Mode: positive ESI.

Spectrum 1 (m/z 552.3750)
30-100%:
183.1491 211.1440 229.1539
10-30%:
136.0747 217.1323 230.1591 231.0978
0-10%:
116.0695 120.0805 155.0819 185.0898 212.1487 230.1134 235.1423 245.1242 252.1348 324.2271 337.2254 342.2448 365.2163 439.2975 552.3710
Ion C28H50N5O6+, likely [M+H]+ of C28H49N5O6; structure open. Confidence 0.89. It comes off at 292 s.
Possible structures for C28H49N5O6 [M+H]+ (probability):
- 0.11 CC(C)CC(N)C(=O)N1CCCC1C(=O)NC(CC(C)C)C(=O)N1CCCC1C(=O)NC(CC(C)C)C(=O)O
- 0.04 CCC(C)C(N)C(=O)N1CCCC1C(=O)NC(C(=O)N1CCCC1C(=O)NC(C(=O)O)C(C)CC)C(C)CC (in silico)
- 0.85 other
Annotated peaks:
- 552.3710 C28H50N5O6+ precursor
- 365.2163 C18H29N4O4+
- 324.2271 C17H30N3O3+
- 245.1242 C9H17N4O4+
- 235.1423 C13H19N2O2+
- 231.0978 C9H15N2O5+
- 230.1134 C9H16N3O4+
- 229.1539 C11H21N2O3+
- 217.1323 C13H17N2O+
- 211.1440 C11H19N2O2+
- 183.1491 C10H19N2O+
- 155.0819 C7H11N2O2+
- 136.0747 C8H10NO+
- 120.0805 C8H10N+
- 116.0695 C5H10NO2+

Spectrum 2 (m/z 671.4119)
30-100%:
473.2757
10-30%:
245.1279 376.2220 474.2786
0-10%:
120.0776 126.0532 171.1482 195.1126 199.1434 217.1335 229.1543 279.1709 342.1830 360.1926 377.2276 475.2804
Tentatively CC(C)CC(NC(=O)C(Cc1ccccc1)NC(=O)C1CCCN1C(=O)C1CCCN1C(=O)C(NC(=O)C(N)C(C)C)C(C)C)C(=O)O or a related isomer (C35H54N6O7, [M+H]+). Confidence 0.58. It comes off at 293 s.
Possible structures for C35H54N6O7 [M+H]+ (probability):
- 0.58 CC(C)CC(NC(=O)C(Cc1ccccc1)NC(=O)C1CCCN1C(=O)C1CCCN1C(=O)C(NC(=O)C(N)C(C)C)C(C)C)C(=O)O
- 0.05 CCC(C)C(NC(=O)C(Cc1ccccc1)NC(=O)C1CCCN1C(=O)C1CCCN1C(=O)C(NC(=O)C(N)C(C)C)C(C)C)C(=O)O (in silico)
- 0.37 other
Annotated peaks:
- 473.2757 C25H37N4O5+
- 342.1830 C24H24NO+
- 245.1279 C14H17N2O2+
- 229.1543 C11H21N2O3+
- 217.1335 C13H17N2O+
- 199.1434 C10H19N2O2+
- 195.1126 C10H15N2O2+

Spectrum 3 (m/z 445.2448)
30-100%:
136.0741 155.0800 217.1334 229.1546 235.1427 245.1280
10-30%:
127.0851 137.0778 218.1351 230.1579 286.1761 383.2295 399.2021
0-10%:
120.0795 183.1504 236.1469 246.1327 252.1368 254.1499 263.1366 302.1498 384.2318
Tentative formulas, best first: C23H33N4O5+, score 0.09. Neutral losses: C2H6O to 399.2021. It comes off at 293 s.

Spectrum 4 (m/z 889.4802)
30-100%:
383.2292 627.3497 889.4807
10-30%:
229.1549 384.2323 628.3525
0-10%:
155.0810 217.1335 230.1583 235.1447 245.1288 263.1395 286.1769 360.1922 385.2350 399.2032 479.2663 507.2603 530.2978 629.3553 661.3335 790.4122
Tentatively CCC(C)C(NC(=O)C1CCCN1C(=O)CNC(=O)C1CCCN1C(=O)C(Cc1ccccc1)NC(=O)C1CCCN1C(=O)C(Cc1ccc(O)cc1)NC(=O)C(N)C(C)C)C(=O)O or a related isomer (C46H64N8O10, [M+H]+). Likely class: Carboxylic acids and derivatives. Confidence 0.51. It comes off at 296 s.
Possible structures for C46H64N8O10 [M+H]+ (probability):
- 0.38 CCC(C)C(NC(=O)C1CCCN1C(=O)CNC(=O)C1CCCN1C(=O)C(Cc1ccccc1)NC(=O)C1CCCN1C(=O)C(Cc1ccc(O)cc1)NC(=O)C(N)C(C)C)C(=O)O
- 0.62 other
Annotated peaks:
- 889.4807 C46H65N8O10+ precursor
- 229.1549 C11H21N2O3+
- 217.1335 C13H17N2O+

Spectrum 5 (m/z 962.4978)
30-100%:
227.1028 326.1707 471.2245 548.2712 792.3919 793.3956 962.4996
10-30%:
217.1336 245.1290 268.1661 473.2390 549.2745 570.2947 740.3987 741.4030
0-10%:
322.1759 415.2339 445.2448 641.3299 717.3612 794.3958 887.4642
Ion C48H68N9O12+, likely [M+H]+ of C48H67N9O12; structure open. Likely class: Carboxylic acids and derivatives. Confidence 0.85. It comes off at 301 s.
Possible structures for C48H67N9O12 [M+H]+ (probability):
- 0.14 CC(NC(=O)C(N)C(C)C)C(=O)N1CCCC1C(=O)NC(Cc1ccccc1)C(=O)N1CCCC1C(=O)NC(CCC(=O)O)C(=O)NC(C(=O)NC(Cc1ccccc1)C(=O)NCC(=O)O)C(C)C (in silico)
- 0.86 other
Annotated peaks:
- 962.4996 C48H68N9O12+ precursor
- 887.4642 C46H63N8O10+ loss of C2H5NO2
- 217.1336 C13H17N2O+

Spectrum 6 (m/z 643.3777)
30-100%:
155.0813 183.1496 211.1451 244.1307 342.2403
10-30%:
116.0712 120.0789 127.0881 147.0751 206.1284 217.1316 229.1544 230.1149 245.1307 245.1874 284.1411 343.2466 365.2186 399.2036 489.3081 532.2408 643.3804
Tentatively CCC(C)C(NC(=O)C1CCCN1C(=O)C(Cc1ccccc1)NC(=O)C1CCCN1C(=O)CN)C(=O)NC(CC(C)C)C(=O)O or a related isomer (C33H50N6O7, [M+H]+). Likely class: Polypeptides. Confidence 0.50. It comes off at 302 s.
Possible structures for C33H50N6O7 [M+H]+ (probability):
- 0.09 CCC(C)C(NC(=O)C(NC(=O)C1CCCN1C(=O)C(Cc1ccccc1)NC(=O)C1CCCN1C(=O)CN)C(C)CC)C(=O)O
- 0.03 CCC(C)C(NC(=O)C1CCCN1C(=O)C(Cc1ccccc1)NC(=O)C1CCCN1C(=O)CN)C(=O)NC(CC(C)C)C(=O)O
- 0.88 other
Annotated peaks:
- 643.3804 C33H51N6O7+ precursor
- 399.2036 C21H27N4O4+
- 342.2403 C22H32NO2+
- 284.1411 C21H18N+
- 245.1307 C19H17+
- 229.1544 C11H21N2O3+
- 217.1316 C13H17N2O+
- 206.1284 C11H16N3O+
- 183.1496 C10H19N2O+
- 155.0813 C7H11N2O2+
- 147.0751 C5H11N2O3+
- 120.0789 C8H10N+
- 116.0712 C5H10NO2+

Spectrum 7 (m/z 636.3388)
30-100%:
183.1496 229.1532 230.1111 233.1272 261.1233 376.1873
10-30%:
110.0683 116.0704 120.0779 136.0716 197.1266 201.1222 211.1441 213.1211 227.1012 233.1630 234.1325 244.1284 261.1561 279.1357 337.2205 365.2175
Ion C34H46N5O7+, likely [M+H]+ of C34H45N5O7; structure open. A better scan would help confirm this. Confidence 0.86. It comes off at 303 s.
Annotated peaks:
- 279.1357 C19H19O2+
- 261.1233 C14H17N2O3+
- 244.1284 C10H18N3O4+
- 233.1630 C14H21N2O+
- 233.1272 C13H17N2O2+
- 230.1111 C9H16N3O4+
- 229.1532 C11H21N2O3+
- 227.1012 C10H15N2O4+
- 211.1441 C11H19N2O2+
- 201.1222 C9H17N2O3+
- 197.1266 C10H17N2O2+
- 183.1496 C10H19N2O+
- 136.0716 C3H10N3O3+
- 116.0704 C5H10NO2+

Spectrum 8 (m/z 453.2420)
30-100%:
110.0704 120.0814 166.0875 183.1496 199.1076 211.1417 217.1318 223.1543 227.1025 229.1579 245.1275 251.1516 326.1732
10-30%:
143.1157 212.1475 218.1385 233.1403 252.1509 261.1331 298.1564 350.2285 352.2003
Tentative formulas, best first: C23H37N2O5S+, score 0.11. Fragments with one fitting formula: 120.0814 C8H10N+. Often a marker: 120.0814 (phenylalanine immonium); isomers are possible. It comes off at 306 s.

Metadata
Organism or sample type: Staphylococcus aureus
Instrument: impact
Study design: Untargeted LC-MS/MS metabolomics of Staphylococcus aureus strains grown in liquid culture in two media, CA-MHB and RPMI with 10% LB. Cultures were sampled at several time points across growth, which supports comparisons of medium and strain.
Sample: time: 3.00 h; medium: CA-MHB; method: positive polarity, MS2; strain: D592
Project: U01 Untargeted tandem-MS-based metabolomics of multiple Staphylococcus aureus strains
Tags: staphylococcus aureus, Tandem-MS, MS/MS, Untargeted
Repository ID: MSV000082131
